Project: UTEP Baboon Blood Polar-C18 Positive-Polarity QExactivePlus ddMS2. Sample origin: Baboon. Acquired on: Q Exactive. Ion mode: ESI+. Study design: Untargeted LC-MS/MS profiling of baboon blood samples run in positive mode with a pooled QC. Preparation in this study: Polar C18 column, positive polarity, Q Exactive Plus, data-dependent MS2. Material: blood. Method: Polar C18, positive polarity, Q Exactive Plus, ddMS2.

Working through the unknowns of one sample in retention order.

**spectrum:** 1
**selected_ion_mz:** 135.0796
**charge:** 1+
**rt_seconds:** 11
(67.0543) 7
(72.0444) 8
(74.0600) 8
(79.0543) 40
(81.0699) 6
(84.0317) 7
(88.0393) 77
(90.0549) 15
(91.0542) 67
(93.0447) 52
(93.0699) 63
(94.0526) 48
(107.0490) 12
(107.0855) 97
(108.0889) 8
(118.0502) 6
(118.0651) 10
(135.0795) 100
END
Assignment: Mass differences fit CO to 107.0855, C2H4 to 107.0490, C2H2O to 93.0699. Small ions: 107.0855 C8H11+, 107.0490 C7H7O+, 93.0699 C7H9+, 93.0447 C5H5N2+, 91.0542 C7H7+, 81.0699 C6H9+, 79.0543 C6H7+, 67.0543 C5H7+. Possible markers: 91.0542 (benzyl or tropylium).

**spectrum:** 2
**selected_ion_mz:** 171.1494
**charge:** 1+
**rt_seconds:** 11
(55.0546) 15 C4H7+
(56.9651) 10
(69.0700) 23 C5H9+
(72.0444) 30 C3H6NO+ loss of C6H13N
(72.9371) 9
(83.0855) 18 C6H11+ loss of C3H8N2O
(89.0709) 59 C3H9N2O+ loss of C6H10
(95.0855) 9 C7H11+ loss of C2H8N2O
(97.1012) 9 C7H13+ loss of C2H6N2O
(107.0855) 11 C8H11+ loss of CH8N2O
(113.9637) 12
(125.9610) 9
(128.9508) 14
(130.9664) 20
(146.9615) 15
(147.9692) 18
(148.9770) 63
(171.1493) 100 C9H19N2O+ precursor
END
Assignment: Tentative composition C9H19N2O+. Estimated probability 0.88.

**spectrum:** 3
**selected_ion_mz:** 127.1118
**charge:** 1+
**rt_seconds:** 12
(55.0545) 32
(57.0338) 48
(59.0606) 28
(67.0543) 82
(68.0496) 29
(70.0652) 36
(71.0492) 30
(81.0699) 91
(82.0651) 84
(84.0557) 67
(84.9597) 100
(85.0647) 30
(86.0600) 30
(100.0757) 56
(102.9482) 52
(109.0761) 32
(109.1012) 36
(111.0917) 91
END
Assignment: Mass differences fit H2O to 109.1012, C3H6 to 85.0647, C2H6O to 81.0699, C4H8 to 71.0492. Small ions: 111.0917 C6H11N2+, 109.1012 C8H13+, 85.0647 C5H9O+, 84.0557 C3H6N3+, 82.0651 C5H8N+, 81.0699 C6H9+, 71.0492 C4H7O+, 70.0652 C4H8N+, 68.0496 C4H6N+, 67.0543 C5H7+, 59.0606 C2H7N2+, 57.0338 C3H5O+, 55.0545 C4H7+. Possible markers: 70.0652 (proline immonium).

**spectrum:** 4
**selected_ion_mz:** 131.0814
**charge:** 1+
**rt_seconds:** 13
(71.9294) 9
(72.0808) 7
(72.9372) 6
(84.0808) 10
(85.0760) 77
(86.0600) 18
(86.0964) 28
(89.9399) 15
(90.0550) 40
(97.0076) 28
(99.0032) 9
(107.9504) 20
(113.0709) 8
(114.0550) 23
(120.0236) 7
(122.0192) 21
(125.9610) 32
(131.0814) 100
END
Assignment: Ion formula C5H11N2O2+; adduct and structure open.

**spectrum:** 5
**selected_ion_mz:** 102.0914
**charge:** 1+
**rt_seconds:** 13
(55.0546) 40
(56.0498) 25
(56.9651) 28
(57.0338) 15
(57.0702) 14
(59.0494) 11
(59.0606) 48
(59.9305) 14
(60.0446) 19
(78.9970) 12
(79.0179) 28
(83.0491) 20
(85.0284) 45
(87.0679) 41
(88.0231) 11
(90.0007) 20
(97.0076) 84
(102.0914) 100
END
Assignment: Tentative composition C5H12NO+. A better scan would help confirm this. Some main peaks are unassigned, so the spectrum may be mixed.

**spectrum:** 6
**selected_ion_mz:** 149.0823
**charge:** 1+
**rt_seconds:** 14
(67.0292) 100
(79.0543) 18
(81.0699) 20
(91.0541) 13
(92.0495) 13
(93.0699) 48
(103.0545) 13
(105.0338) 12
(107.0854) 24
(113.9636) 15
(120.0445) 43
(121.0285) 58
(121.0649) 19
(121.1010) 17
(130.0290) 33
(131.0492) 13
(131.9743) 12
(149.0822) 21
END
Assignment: Tentative composition C7H9N4+. This spectrum alone may not be enough to confirm it.

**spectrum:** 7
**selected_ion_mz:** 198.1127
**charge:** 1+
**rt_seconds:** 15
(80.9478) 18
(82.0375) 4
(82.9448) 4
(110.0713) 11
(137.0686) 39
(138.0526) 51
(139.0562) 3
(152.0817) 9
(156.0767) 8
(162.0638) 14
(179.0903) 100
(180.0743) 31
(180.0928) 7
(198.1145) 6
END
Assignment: Tentative composition C10H16NO3+. A better scan would help confirm this. Some main peaks are unassigned, so the spectrum may be mixed.

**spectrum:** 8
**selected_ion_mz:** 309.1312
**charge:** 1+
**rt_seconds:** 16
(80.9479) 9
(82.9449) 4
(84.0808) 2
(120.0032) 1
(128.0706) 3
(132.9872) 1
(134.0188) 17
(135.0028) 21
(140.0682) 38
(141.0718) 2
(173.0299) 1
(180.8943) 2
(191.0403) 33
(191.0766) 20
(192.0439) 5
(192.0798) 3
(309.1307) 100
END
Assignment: Tentative composition C14H22NaO6+. This ion alone may not settle the call.

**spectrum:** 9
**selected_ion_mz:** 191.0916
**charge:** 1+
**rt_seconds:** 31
(57.0338) 99 C3H5O+
(59.0494) 6 C3H7O+
(75.0441) 100 C3H7O2+
(83.0491) 4
(87.0440) 15 C4H7O2+
(98.0964) 5
(101.0597) 5 C5H9O2+ loss of C3H6O3
(122.0192) 11
(131.0702) 17 C6H11O3+ loss of C2H4O2
(149.0808) 10 C6H13O4+ loss of C2H2O
(149.9404) 7
(156.1382) 4
(167.0299) 5
(167.9513) 5
(167.9766) 8
(168.9464) 4
(174.1488) 20
(191.0913) 7 C8H15O5+ precursor
END
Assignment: Likely formula C8H14O5 ([M+H]+, ion C8H15O5+). Estimated probability 0.75.

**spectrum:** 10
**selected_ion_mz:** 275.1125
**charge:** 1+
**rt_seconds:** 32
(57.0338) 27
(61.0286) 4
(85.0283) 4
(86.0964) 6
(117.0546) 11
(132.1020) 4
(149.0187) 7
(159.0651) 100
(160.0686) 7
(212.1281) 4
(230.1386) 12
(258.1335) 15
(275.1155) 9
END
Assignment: Small ions: 159.0651 C7H11O4+, 117.0546 C5H9O3+, 86.0964 C5H12N+, 57.0338 C3H5O+. Candidate ion formulas, none certain: C12H19O7+ (45% of fragment height).

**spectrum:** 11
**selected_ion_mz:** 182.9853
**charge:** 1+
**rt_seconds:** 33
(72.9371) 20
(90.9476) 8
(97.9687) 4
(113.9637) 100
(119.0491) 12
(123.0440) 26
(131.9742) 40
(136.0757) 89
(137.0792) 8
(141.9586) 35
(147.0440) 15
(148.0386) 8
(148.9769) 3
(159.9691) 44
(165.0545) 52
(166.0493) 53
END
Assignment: Likely iron adduct ion: FeC5H7N2O2+. Estimated probability 0.77.

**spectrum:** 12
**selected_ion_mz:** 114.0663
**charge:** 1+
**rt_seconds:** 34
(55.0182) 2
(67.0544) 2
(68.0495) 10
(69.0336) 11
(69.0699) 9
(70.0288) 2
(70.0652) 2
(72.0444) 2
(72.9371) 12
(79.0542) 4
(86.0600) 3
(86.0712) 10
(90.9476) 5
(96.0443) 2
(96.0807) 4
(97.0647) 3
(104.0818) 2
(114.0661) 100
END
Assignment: Likely formula C4H7N3O ([M+H]+, ion C4H8N3O+).

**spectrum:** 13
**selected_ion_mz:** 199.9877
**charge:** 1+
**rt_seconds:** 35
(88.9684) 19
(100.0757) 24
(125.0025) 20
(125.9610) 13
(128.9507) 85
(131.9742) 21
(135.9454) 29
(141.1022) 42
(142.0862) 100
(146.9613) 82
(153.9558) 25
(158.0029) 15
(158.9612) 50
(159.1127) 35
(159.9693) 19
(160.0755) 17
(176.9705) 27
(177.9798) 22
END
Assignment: Reads as inorganic or metal-containing ion. Estimated probability 0.80.

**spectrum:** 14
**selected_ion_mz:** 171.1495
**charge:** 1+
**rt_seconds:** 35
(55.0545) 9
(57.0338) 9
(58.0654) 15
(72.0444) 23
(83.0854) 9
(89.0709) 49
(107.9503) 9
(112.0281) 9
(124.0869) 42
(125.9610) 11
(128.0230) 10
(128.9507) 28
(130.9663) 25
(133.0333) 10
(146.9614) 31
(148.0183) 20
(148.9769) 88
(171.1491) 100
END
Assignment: Ion formula C9H19N2O+; adduct and structure open. A better scan would help confirm this.

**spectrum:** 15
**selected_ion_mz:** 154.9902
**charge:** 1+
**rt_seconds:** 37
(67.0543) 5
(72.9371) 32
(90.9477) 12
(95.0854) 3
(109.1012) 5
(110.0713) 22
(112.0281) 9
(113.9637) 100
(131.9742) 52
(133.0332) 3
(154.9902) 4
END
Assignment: Reads as inorganic or metal-containing ion. Estimated probability 0.80.

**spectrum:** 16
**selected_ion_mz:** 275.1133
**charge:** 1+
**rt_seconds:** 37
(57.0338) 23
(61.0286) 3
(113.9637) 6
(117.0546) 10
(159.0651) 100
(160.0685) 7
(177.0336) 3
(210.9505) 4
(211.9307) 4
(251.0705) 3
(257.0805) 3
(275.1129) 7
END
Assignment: Small ions: 159.0651 C7H11O4+, 117.0546 C5H9O3+, 57.0338 C3H5O+. Candidate ion formulas, none certain: C12H19O7+ (49% of fragment height).

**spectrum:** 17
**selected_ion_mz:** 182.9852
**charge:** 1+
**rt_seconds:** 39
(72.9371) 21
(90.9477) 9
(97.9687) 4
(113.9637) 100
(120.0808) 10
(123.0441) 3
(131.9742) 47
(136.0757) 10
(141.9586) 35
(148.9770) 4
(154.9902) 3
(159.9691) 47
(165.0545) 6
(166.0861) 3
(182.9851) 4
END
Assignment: Reads as inorganic or metal-containing ion. Estimated probability 0.80.

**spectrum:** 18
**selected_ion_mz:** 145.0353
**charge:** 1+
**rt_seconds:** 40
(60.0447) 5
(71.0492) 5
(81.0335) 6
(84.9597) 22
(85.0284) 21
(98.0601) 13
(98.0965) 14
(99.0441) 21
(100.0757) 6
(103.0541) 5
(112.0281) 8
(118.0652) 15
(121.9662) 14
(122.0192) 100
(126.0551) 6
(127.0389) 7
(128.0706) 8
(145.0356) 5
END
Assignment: Small ions: 99.0441 C5H7O2+, 85.0284 C4H5O2+, 81.0335 C5H5O+, 71.0492 C4H7O+.

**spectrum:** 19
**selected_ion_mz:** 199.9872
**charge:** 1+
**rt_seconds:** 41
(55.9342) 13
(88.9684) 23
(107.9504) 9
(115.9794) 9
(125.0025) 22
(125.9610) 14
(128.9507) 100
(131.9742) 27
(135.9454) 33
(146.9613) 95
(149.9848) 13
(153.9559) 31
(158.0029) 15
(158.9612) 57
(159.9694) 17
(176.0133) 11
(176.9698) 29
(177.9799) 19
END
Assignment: Reads as inorganic or metal-containing ion. Estimated probability 0.80.

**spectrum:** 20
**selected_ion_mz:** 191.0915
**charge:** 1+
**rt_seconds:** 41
(57.0338) 100 C3H5O+
(58.0371) 3
(59.0494) 4
(75.0441) 94 C3H7O2+
(87.0441) 10 C4H7O2+
(94.0651) 4
(101.0597) 3
(103.0542) 3
(107.0492) 3
(131.0493) 4
(131.0703) 18 C6H11O3+ loss of C2H4O2
(139.9821) 4
(146.0600) 11
(149.0808) 6 C6H13O4+ loss of C2H2O
(150.0549) 4
(167.9769) 10
(174.0549) 6
(191.0913) 7 C8H15O5+ precursor
END
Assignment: Likely formula C8H14O5 ([M+H]+, ion C8H15O5+). Estimated probability 0.76.

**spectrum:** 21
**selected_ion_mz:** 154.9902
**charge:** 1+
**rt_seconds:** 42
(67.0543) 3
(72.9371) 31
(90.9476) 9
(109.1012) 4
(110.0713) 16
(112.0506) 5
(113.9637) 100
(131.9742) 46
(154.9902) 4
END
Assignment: Reads as inorganic or metal-containing ion. Estimated probability 0.80.

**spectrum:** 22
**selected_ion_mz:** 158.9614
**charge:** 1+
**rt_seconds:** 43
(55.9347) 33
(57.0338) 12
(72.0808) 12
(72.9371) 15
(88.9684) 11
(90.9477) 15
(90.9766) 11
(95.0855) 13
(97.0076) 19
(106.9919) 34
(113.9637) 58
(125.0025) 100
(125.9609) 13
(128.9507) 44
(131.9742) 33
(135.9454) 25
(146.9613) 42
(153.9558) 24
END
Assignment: Reads as inorganic or metal-containing ion. Estimated probability 0.80.

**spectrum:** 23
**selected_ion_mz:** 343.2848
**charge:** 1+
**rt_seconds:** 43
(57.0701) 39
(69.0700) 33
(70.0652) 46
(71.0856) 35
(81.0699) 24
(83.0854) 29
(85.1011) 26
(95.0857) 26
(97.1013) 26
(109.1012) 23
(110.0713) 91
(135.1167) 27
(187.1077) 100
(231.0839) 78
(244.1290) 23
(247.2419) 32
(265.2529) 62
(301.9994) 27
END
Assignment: Small ions: 135.1167 C10H15+, 110.0713 C5H8N3+, 109.1012 C8H13+, 97.1013 C7H13+, 95.0857 C7H11+, 85.1011 C6H13+, 83.0854 C6H11+, 81.0699 C6H9+, 71.0856 C5H11+, 70.0652 C4H8N+, 69.0700 C5H9+, 57.0701 C4H9+. Possible markers: 110.0713 (histidine immonium), 70.0652 (proline immonium).

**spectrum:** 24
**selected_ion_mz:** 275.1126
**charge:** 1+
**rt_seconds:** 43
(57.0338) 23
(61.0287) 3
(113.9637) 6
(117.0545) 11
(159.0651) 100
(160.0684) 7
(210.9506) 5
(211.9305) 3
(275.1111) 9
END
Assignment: Candidate ion formulas, none certain: C12H19O7+ (53% of fragment height). If right, neutral C12H18O7, [M+H]+. Assuming C12H19O7+: assigned ions: 159.0651 C7H11O4+, 117.0545 C5H9O3+, 57.0338 C3H5O+.

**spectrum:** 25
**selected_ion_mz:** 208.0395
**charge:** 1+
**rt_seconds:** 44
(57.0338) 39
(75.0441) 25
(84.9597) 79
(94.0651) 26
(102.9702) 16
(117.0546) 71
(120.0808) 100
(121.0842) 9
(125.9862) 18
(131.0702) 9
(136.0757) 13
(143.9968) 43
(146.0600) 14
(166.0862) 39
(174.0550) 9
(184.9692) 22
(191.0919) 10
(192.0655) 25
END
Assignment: Small ions: 131.0702 C6H11O3+, 117.0546 C5H9O3+, 75.0441 C3H7O2+, 57.0338 C3H5O+.
